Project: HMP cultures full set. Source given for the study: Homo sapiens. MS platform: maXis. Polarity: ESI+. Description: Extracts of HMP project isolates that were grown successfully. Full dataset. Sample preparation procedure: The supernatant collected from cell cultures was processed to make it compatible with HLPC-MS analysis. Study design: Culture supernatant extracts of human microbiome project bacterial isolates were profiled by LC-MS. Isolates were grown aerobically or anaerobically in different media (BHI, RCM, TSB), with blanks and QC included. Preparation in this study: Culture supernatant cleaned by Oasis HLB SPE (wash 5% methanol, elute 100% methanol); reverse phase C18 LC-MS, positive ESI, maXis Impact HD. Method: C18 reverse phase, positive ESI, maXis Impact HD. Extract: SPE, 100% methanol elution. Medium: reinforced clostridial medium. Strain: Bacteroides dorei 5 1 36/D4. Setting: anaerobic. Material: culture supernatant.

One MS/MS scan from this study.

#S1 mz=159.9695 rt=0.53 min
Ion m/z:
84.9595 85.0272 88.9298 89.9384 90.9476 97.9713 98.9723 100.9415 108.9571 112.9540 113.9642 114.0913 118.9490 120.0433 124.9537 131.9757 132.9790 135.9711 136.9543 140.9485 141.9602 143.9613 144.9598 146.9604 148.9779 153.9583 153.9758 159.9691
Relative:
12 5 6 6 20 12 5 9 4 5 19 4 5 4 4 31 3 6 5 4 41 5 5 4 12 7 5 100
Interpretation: Tentative composition C4H2NO4S+.
